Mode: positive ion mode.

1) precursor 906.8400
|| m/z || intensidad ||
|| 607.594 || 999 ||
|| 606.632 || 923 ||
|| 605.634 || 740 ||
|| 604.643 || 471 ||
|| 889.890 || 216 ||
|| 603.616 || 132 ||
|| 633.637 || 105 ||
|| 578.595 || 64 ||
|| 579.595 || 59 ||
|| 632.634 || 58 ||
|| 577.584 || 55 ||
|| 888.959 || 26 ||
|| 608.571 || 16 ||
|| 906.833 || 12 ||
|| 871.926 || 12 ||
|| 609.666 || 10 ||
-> Ion formula probably C57H110NO6+. The selected precursor is its M+2 isotope peak. Retention time: 28.6 min.

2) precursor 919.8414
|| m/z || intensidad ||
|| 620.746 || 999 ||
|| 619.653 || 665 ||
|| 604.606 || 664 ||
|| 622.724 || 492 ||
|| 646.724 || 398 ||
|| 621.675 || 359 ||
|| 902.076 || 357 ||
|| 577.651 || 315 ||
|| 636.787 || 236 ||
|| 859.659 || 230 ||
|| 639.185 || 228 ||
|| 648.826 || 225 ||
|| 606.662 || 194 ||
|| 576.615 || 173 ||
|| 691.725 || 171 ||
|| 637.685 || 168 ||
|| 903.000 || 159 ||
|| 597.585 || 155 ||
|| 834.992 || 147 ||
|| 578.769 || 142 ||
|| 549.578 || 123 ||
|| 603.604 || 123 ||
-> Ion formula probably C57H111N2O6+. This ion alone may not settle the call. Retention time: 28.6 min.

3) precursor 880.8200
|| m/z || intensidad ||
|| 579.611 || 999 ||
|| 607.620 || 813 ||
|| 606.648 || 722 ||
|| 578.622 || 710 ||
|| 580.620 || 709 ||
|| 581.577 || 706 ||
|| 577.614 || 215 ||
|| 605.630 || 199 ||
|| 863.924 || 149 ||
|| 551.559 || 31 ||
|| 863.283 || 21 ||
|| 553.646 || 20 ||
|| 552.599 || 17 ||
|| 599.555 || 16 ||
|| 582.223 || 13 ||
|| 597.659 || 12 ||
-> Ion formula probably C55H108NO6+. The selected precursor is its M+2 isotope peak. Retention time: 28.7 min.

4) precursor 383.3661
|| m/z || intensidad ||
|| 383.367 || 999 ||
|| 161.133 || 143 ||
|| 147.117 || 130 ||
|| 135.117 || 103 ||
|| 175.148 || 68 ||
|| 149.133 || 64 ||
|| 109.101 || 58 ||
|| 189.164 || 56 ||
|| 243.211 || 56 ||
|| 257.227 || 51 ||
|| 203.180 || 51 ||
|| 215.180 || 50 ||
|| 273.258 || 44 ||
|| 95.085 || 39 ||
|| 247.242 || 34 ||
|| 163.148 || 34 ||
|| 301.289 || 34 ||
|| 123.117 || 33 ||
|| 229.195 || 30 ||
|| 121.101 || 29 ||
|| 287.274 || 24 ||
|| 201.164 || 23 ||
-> Ion formula C28H47+; adduct and structure open. Retention time: 28.7 min.
Candidates, with the chance of each: Campesterol, CC(C)C(C)CCC(C)C1CCC2C3CC=C4CC(O)CCC4(C)C3CCC12C as [M+H-H2O]+, p=30% | 6alpha-hydroxycampestanol, CC(C)C(C)CCC(C)C1CCC2C3CC(O)C4CC(O)CCC4(C)C3CCC12C as [M+H-2H2O]+, p=4% | something else, p=66%
Annotated peaks: 95.085: C7H11+ | 109.101: C8H13+ | 121.101: C9H13+ | 123.117: C9H15+ | 135.117: C10H15+ | 147.117: C11H15+ | 149.133: C11H17+ | 161.133: C12H17+ | 163.148: C12H19+ | 175.148: C13H19+ | 189.164: C14H21+ (C14H26 lost) | 201.164: C15H21+ (C13H26 lost) | 203.180: C15H23+ (C13H24 lost) | 215.180: C16H23+ (C12H24 lost) | 229.195: C17H25+ (C11H22 lost) | 243.211: C18H27+ (C10H20 lost) | 247.242: C18H31+ (C10H16 lost) | 257.227: C19H29+ (C9H18 lost) | 273.258: C20H33+ (C8H14 lost) | 287.274: C21H35+ (C7H12 lost) | 301.289: C22H37+ (C6H10 lost) | 383.367: C28H47+ (precursor)

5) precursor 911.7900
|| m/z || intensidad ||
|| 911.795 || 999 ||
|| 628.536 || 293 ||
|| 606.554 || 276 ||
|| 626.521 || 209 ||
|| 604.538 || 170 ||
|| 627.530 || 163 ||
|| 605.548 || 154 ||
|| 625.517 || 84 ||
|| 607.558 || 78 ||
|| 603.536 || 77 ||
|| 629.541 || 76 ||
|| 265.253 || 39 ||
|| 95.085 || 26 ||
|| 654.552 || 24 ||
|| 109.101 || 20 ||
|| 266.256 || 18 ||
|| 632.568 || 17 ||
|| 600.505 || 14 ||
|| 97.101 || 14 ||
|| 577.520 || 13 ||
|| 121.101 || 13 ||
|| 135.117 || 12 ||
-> Ion formula probably C57H106NaO6+. The selected precursor is its M+2 isotope peak. Retention time: 28.7 min.

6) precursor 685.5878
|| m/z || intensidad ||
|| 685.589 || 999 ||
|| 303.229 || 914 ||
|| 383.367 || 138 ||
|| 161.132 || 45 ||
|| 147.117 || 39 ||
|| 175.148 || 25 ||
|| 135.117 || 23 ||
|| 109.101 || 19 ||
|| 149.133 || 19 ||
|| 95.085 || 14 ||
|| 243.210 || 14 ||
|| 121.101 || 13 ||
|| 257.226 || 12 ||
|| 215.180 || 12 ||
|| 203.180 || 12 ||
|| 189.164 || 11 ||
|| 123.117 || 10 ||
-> [M+Na]+ of C46H78O2; a weak lead is SE 28:1/18:2, CCCCCC=CCC=CCCCCCCCC(=O)OC1CCC2(C)C(=CCC3C2CCC2(C)C(C(C)CCC(C)C(C)C)CCC32)C1 or something close to it. Retention time: 28.7 min.
Candidates for C46H78O2 [M+Na]+, with the chance of each: SE 28:1/18:2, CCCCCC=CCC=CCCCCCCCC(=O)OC1CCC2(C)C(=CCC3C2CCC2(C)C(C(C)CCC(C)C(C)C)CCC32)C1, p=54% | CCCCCC=CCC=CCCCCCCCC(=O)OC1CCC2(C)C(=CCC3(C)C2CCC2(C)C(C(C)CCCC(C)C)CCC23)C1, p=8% | CCCCCC=CCC=CCCCCCCCC(=O)OC1CCC2(C)C(=CCC3C2CCC2(C)C(C(C)CCCCC(C)C)CCC32)C1, p=6% | something else, p=32%
Annotated peaks: 147.117: C11H15+ | 161.132: C12H17+ | 303.229: C18H32NaO2+ | 383.367: C28H47+ | 685.589: C46H78NaO2+ (precursor)

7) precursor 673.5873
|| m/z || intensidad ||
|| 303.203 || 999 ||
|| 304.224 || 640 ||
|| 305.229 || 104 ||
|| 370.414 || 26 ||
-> Ion formula C45H78NaO2+; adduct and structure open. A better scan would help confirm this. Retention time: 28.8 min.

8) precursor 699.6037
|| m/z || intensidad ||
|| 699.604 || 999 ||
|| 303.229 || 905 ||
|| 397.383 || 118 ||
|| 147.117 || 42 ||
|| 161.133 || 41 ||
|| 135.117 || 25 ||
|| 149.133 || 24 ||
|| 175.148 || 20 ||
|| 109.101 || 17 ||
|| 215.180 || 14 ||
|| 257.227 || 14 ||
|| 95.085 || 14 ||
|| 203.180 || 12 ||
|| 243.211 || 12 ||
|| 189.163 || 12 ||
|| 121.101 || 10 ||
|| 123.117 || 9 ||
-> [M+Na]+ of C47H80O2; probably SE 29:1/18:2, CCCCCC=CCC=CCCCCCCCC(=O)OC1CCC2(C)C(=CCC3C2CCC2(C)C(C(C)CCC(CC)C(C)C)CCC32)C1 or a near isomer. Retention time: 28.9 min.
Candidates for C47H80O2 [M+Na]+, with the chance of each: SE 29:1/18:2, CCCCCC=CCC=CCCCCCCCC(=O)OC1CCC2(C)C(=CCC3C2CCC2(C)C(C(C)CCC(CC)C(C)C)CCC32)C1, p=80% | something else, p=20%
Annotated peaks: 147.117: C11H15+ | 161.133: C12H17+ | 303.229: C18H32NaO2+ | 397.383: C29H49+ | 699.604: C47H80NaO2+ (precursor)

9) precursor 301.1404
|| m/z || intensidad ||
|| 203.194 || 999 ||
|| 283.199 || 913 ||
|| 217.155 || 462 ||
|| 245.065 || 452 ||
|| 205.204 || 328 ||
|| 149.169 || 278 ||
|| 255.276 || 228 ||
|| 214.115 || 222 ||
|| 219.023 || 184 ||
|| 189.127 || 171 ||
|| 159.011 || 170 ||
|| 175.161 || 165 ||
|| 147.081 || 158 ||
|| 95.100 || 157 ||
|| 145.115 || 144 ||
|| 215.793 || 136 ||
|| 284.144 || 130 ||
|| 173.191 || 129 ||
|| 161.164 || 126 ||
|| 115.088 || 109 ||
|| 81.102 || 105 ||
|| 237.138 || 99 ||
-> Ion formula probably C16H22NaO4+. A better scan would help confirm this. Some main peaks are unassigned, so the spectrum may be mixed. Retention time: 28.9 min.

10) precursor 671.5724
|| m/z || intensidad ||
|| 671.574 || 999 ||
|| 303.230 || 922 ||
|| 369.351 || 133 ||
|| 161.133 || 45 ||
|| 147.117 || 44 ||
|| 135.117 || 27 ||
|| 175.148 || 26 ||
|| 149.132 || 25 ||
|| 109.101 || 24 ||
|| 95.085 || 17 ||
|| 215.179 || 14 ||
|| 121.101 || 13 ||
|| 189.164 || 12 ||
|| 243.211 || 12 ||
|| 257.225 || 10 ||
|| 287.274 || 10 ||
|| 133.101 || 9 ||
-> Tentatively the lipid CE 18:2 (C45H76O2, [M+Na]+). Retention time: 28.9 min.
Annotated peaks: 147.117: C11H15+ | 161.133: C12H17+ | 303.230: C18H32NaO2+ | 369.351: C27H45+ | 671.574: C45H76NaO2+ (precursor)

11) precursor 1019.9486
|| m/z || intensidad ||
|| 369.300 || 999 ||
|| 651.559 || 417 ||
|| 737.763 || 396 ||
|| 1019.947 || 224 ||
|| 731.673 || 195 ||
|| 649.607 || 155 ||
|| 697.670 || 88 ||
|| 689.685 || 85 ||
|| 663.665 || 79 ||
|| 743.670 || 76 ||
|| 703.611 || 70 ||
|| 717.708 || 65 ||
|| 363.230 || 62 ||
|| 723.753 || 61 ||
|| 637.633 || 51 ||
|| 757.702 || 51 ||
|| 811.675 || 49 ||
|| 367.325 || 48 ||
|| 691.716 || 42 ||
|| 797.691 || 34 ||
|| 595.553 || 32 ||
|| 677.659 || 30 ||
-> Ion formula probably C72H123O2+. A better scan would help confirm this. Some main peaks are unassigned, so the spectrum may be mixed. Retention time: 29.1 min.

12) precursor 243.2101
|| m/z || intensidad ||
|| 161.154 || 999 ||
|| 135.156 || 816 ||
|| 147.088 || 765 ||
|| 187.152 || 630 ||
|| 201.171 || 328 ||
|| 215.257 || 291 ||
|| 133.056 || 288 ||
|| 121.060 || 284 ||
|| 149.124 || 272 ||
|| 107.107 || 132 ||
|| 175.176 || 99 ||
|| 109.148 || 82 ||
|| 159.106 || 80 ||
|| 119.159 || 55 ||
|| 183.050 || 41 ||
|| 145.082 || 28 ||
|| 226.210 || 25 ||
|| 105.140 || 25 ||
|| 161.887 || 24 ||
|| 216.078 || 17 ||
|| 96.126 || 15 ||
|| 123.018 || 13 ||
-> Ion formula C18H27+; adduct and structure open. A better scan would help confirm this. Some main peaks are unassigned, so the spectrum may be mixed. Retention time: 29.2 min.

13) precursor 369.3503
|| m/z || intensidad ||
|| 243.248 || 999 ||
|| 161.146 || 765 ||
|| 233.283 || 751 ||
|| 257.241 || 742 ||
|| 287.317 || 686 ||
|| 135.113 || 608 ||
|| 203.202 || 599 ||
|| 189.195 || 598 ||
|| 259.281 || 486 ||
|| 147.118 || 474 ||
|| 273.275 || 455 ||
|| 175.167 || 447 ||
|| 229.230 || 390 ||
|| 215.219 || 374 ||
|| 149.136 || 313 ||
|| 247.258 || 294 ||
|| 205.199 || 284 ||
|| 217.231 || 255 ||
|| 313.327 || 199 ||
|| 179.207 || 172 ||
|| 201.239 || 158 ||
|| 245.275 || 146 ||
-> Ion formula probably C27H45+. A better scan would help confirm this. Some main peaks are unassigned, so the spectrum may be mixed. Retention time: 29.2 min.

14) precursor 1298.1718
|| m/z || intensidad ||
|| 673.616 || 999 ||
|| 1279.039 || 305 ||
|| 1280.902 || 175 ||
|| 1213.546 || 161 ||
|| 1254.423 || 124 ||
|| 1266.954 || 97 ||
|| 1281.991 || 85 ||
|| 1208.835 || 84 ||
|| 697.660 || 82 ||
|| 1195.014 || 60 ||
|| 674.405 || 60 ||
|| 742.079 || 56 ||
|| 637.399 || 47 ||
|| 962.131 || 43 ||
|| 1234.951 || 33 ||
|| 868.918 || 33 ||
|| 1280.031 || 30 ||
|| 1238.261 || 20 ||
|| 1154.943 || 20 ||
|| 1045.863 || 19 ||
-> Ion formula probably C90H153O4+. This ion alone may not settle the call. Retention time: 29.2 min.

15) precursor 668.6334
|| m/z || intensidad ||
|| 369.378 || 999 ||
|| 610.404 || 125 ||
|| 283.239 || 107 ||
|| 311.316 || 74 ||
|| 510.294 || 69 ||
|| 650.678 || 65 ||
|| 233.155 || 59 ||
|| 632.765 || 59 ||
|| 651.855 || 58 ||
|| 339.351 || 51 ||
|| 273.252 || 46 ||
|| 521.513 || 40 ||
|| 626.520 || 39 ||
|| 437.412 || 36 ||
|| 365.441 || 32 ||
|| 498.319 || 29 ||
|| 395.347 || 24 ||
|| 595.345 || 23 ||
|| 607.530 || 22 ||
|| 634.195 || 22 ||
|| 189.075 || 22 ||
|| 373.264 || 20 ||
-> Ion formula probably C45H82NO2+. A better scan would help confirm this. Some main peaks are unassigned, so the spectrum may be mixed. Retention time: 29.2 min.

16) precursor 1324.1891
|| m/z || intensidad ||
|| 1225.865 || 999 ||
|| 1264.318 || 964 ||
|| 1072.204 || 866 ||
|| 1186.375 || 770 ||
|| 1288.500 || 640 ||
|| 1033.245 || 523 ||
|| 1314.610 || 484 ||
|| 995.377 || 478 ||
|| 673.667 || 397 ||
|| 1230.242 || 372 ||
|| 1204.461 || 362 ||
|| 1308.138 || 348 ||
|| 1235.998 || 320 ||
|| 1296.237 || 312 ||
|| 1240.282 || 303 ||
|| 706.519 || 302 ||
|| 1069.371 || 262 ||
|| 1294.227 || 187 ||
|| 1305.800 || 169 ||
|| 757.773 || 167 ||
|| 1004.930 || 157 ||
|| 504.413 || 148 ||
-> Ion formula probably C90H156NaO4+. This ion alone may not settle the call. Retention time: 29.3 min.

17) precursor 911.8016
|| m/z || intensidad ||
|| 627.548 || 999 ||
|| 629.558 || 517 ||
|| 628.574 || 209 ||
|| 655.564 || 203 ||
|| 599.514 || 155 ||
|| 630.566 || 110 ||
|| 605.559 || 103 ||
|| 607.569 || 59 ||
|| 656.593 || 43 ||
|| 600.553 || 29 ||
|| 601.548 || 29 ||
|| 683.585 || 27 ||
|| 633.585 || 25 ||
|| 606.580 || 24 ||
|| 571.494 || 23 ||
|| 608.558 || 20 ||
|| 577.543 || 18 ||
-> Ion formula probably C57H108NaO6+. Retention time: 29.3 min.

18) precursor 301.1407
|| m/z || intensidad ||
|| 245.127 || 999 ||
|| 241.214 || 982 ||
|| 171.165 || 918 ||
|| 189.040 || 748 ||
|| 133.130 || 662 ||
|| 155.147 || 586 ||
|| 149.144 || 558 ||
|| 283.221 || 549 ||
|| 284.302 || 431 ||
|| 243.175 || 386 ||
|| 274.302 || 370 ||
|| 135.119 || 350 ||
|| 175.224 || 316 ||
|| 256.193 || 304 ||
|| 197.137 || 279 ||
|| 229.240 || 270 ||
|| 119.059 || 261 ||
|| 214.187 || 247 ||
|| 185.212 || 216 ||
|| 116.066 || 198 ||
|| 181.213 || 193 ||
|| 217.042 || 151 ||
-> Ion formula probably C16H22NaO4+. A better scan would help confirm this. Retention time: 29.3 min.

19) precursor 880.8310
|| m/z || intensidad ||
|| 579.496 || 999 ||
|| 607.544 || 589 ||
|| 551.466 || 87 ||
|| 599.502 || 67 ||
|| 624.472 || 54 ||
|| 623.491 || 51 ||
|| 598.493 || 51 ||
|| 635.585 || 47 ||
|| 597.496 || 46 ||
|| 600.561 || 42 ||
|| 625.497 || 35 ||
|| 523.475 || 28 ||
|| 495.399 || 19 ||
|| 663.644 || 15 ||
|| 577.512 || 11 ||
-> Ion formula C55H110NO6+; adduct and structure open. A better scan would help confirm this. Some main peaks are unassigned, so the spectrum may be mixed. Retention time: 29.4 min.

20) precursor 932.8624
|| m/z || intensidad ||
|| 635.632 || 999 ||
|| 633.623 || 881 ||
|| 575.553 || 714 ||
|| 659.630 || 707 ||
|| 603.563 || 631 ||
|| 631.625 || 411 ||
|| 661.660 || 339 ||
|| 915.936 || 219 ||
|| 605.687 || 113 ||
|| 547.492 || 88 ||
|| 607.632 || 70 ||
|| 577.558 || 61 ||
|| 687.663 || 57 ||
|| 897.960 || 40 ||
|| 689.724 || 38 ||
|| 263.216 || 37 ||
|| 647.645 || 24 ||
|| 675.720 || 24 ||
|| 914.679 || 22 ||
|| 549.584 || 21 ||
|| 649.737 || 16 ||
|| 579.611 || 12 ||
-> Ion formula C59H114NO6+; adduct and structure open. A better scan would help confirm this. Retention time: 29.4 min.

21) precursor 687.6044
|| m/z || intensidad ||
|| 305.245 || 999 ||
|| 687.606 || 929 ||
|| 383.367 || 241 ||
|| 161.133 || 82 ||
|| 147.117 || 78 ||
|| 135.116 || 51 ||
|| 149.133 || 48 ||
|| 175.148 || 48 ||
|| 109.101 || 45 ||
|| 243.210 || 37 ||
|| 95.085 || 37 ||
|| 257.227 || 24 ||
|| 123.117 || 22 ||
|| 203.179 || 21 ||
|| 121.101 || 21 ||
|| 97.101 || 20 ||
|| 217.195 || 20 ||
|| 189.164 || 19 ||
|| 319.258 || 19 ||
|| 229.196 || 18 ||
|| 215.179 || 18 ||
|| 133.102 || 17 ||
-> [M+Na]+ of C46H80O2; probably SE 28:1/18:1, CCCCCCCCC=CCCCCCCCC(=O)OC1CCC2(C)C(=CCC3C2CCC2(C)C(C(C)CCC(C)C(C)C)CCC32)C1 or a near isomer. Retention time: 29.4 min.
Candidates for C46H80O2 [M+Na]+, with the chance of each: SE 28:1/18:1, CCCCCCCCC=CCCCCCCCC(=O)OC1CCC2(C)C(=CCC3C2CCC2(C)C(C(C)CCC(C)C(C)C)CCC32)C1, p=30% | CCCCCCCCC=CCCCCCCCC(=O)OC1CCC2(C)C(=CCC3C2CCC2(C)C(C(C)CCCC(C)CC)CCC32)C1, p=3% | something else, p=67%
Annotated peaks: 109.101: C8H13+ | 135.116: C10H15+ | 147.117: C11H15+ | 149.133: C11H17+ | 161.133: C12H17+ | 175.148: C13H19+ | 305.245: C18H34NaO2+ | 383.367: C28H47+ | 687.606: C46H80NaO2+ (precursor)

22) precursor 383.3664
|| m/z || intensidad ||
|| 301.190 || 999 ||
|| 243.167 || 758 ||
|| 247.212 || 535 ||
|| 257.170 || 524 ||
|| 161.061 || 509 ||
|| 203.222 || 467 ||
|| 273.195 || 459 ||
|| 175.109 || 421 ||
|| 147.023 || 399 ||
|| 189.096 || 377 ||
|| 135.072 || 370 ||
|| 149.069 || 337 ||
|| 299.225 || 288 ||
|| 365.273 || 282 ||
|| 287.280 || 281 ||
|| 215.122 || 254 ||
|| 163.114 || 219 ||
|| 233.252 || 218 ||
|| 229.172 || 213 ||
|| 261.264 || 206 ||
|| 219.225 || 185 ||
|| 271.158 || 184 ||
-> Ion formula C28H47+; adduct and structure open. A better scan would help confirm this. Some main peaks are unassigned, so the spectrum may be mixed. Retention time: 29.4 min.

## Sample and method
Organism: Homo sapiens
MS platform: LTQ Velos ETD
Clinical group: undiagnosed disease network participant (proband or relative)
Material: blood plasma
Method: LC-MS/MS lipidomics, positive mode
Dataset: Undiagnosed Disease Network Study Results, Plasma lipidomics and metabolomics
